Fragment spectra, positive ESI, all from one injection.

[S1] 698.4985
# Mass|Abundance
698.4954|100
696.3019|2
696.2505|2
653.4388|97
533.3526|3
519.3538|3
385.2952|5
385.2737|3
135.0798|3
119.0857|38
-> Tentative formulas, best first: C42H68NO7+, score 0.50. If right, neutral C42H67NO7, [M+H]+. If C42H68NO7+: fragments: 653.4388 C40H61O7+, 385.2952 C22H41O5+, 119.0857 C9H11+. Elutes at 38.2 min.

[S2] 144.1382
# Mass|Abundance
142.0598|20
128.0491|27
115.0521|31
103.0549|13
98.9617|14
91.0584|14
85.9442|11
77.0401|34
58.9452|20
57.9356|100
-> Best ion formula, uncertain: C8H18NO+. Much of the strong signal is not assigned to this ion. Elutes at 38.3 min.

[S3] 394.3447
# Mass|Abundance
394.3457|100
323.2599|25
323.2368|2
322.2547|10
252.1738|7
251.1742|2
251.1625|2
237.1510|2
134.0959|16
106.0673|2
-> Likely DODPA, CC(C)(C)CC(C)(C)c1ccc(Nc2ccc(C(C)(C)CC(C)(C)C)cc2)cc1 (C28H43N, [M+H]+). Elutes at 38.3 min.
Peaks:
  134.0959 C9H12N+
  252.1738 C18H22N+
  322.2547 C23H32N+ from *C(C)(C)c1ccc(Nc2ccc(C(C)(C)CC(C)(C)C)cc2)cc1
  323.2599 C23H33N+•
  394.3457 precursor
Chance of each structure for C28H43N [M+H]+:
  DODPA, CC(C)(C)CC(C)(C)c1ccc(Nc2ccc(C(C)(C)CC(C)(C)C)cc2)cc1, p=0.79
  CCCCCC(C)(C)c1ccc(Nc2ccc(C(C)(C)CCCCC)cc2)cc1, p=0.05
  CCC(C)(C)C(C)(C)c1ccc(Nc2ccc(C(C)(C)C(C)(C)CC)cc2)cc1, p=0.04
  CCCC(C)C(C)(C)c1ccc(Nc2ccc(C(C)(C)C(C)CCC)cc2)cc1, p=0.04
  other, p=0.08

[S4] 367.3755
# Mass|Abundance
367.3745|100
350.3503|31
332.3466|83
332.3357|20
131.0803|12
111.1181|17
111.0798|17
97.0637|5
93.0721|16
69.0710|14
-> Losses from the precursor: NH3 to 350.3503. Small ions: 111.1181 C8H15+, 69.0710 C5H9+. Elutes at 38.3 min.

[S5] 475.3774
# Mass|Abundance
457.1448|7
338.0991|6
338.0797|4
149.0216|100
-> Best ion formula, uncertain: C30H51O4+. Much of the strong signal is not assigned to this ion. Elutes at 38.5 min.

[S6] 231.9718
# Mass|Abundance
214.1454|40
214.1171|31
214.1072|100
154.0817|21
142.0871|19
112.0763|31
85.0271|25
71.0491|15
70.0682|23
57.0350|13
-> No annotation. Elutes at 38.5 min.

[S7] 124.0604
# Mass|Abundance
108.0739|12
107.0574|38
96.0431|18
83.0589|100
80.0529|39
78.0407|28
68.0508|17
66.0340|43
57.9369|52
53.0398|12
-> No confident match or formula. Elutes at 38.6 min.

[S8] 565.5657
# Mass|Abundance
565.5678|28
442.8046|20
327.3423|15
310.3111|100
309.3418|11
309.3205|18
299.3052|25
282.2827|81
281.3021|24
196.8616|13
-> Best ion formula, uncertain: C36H73N2O2+. This spectrum alone may not be enough to confirm it. Elutes at 38.7 min.

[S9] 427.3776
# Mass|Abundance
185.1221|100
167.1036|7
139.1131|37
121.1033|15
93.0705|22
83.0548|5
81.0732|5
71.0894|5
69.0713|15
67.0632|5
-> Best ion formula, uncertain: C26H51O4+. This spectrum alone may not be enough to confirm it. Much of the strong signal is not assigned to this ion. Elutes at 38.9 min.

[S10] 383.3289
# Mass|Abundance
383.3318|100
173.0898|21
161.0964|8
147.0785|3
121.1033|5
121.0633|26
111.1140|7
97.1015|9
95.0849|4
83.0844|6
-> Best ion formula, uncertain: C27H43O+. This spectrum alone may not be enough to confirm it. Elutes at 39.0 min.

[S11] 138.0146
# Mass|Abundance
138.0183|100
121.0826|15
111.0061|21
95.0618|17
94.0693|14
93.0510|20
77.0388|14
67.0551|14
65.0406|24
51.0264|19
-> Small ions: 77.0388 C6H5+. Elutes at 39.2 min.

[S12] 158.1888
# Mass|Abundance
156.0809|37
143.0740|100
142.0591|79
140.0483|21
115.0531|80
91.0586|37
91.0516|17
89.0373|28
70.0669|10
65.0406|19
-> Unassigned. Elutes at 39.2 min.

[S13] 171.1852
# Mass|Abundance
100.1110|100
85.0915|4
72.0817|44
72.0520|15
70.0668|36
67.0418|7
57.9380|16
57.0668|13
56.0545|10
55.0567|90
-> The ion is C10H23N2+. This scan alone may not settle the call. Much of the strong signal is not assigned to this ion. Elutes at 39.8 min.

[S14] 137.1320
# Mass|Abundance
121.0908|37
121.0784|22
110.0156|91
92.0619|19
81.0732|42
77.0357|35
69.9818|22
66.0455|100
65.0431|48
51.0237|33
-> Best ion formula, uncertain: C10H17+. Elutes at 39.9 min.

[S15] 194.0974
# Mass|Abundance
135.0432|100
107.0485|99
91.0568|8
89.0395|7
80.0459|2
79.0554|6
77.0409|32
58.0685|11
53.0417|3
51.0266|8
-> Small ions: 89.0395 C7H5+. Elutes at 39.9 min.

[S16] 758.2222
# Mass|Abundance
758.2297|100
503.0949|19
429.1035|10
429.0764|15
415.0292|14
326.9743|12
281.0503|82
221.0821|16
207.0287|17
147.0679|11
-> Reads as siloxane background ion. This scan alone may not settle the call. Elutes at 40.0 min.

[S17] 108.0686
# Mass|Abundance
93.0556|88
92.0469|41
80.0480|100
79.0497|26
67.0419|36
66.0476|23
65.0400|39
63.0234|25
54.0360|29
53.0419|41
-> Losses from the precursor: 3 H2O to 54.0360. Small ions: 63.0234 C5H3+. Elutes at 40.0 min.

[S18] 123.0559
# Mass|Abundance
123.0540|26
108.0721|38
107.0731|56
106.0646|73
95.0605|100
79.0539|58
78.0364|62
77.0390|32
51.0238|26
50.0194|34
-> Likely formula C6H6N2O ([M+H]+, ion C6H7N2O+). Elutes at 40.0 min.

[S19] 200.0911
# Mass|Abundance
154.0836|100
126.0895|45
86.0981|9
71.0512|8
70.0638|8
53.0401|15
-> Best ion formula, uncertain: C9H14NO4+. This spectrum alone may not be enough to confirm it. Elutes at 40.0 min.

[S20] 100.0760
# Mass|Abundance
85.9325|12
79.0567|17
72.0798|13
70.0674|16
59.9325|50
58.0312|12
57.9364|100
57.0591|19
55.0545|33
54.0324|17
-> Best ion formula, uncertain: C5H10NO+. This spectrum alone may not be enough to confirm it. Much of the strong signal is not assigned to this ion. Elutes at 40.0 min.

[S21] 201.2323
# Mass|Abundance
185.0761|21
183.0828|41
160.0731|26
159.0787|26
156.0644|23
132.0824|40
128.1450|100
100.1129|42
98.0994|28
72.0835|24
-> Likely formula C12H28N2 ([M+H]+, ion C12H29N2+). Much of the strong signal is not assigned to this ion. Elutes at 40.0 min.

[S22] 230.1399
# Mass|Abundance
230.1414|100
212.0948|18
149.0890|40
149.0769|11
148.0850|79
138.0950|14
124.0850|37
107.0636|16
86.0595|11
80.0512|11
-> Best ion formula, uncertain: C12H16N5+. This spectrum alone may not be enough to confirm it. Much of the strong signal is not assigned to this ion. Elutes at 40.0 min.

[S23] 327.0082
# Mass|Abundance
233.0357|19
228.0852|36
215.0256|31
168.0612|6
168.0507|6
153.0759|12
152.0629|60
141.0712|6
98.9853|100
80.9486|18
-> Likely formula C9H18Cl3O4P ([M+H]+, ion C9H19Cl3O4P+). Elutes at 40.0 min.

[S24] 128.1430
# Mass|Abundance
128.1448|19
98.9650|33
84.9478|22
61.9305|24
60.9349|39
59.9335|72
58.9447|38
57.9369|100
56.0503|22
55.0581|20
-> Likely formula C8H17N ([M+H]+, ion C8H18N+). Much of the strong signal is not assigned to this ion. Elutes at 40.0 min.

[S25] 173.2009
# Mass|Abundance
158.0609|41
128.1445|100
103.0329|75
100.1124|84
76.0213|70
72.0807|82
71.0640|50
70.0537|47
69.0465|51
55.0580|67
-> Likely formula C10H24N2 ([M+H]+, ion C10H25N2+). Much of the strong signal is not assigned to this ion. Elutes at 40.0 min.

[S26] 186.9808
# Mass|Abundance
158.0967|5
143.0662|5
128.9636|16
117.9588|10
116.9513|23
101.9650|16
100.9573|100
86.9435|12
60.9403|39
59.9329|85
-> Reads as inorganic or metal-containing ion. Elutes at 40.0 min.

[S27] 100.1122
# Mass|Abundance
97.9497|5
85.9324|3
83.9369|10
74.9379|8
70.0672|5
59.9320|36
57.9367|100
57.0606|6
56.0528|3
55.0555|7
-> The ion is C6H14N+. Possibly formed in the source. Much of the strong signal is not assigned to this ion. Elutes at 40.0 min.

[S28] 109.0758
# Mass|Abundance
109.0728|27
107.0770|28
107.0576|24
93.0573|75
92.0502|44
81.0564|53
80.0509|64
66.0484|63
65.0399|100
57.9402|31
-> Likely formula C6H8N2 ([M+H]+, ion C6H9N2+). Elutes at 40.0 min.

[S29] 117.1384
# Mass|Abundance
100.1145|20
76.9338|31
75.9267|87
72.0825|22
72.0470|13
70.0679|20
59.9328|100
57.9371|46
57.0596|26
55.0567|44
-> Likely formula C6H16N2 ([M+H]+, ion C6H17N2+). Much of the strong signal is not assigned to this ion. Elutes at 40.0 min.

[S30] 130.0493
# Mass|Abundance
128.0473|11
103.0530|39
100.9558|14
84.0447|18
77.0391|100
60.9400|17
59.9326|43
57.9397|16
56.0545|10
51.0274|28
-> The ion is C5H8NO3+. Much of the strong signal is not assigned to this ion. Elutes at 40.0 min.

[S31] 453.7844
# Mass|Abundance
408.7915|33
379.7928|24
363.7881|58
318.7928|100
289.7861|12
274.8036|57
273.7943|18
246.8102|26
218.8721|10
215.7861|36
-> Reads as inorganic or metal-containing ion. Elutes at 40.0 min.

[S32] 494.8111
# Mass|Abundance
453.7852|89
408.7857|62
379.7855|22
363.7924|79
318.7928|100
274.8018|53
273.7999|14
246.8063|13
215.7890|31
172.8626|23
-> Reads as inorganic or metal-containing ion. Elutes at 40.0 min.

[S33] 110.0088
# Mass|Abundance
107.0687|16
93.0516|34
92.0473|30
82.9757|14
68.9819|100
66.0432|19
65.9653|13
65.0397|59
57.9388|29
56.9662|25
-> Unknown. Elutes at 40.0 min.

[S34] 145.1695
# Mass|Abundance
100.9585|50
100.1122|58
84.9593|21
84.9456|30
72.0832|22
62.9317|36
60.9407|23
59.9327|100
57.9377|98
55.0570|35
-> Likely formula C8H20N2 ([M+H]+, ion C8H21N2+). Much of the strong signal is not assigned to this ion. Elutes at 40.0 min.

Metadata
Source given for the study: vinegar
MS platform: Agilent 5977B,  TripleTOF5600
Material: commercial vinegar
Data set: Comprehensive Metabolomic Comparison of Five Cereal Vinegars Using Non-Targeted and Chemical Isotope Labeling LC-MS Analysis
Tags: GC-MS, LC-MS
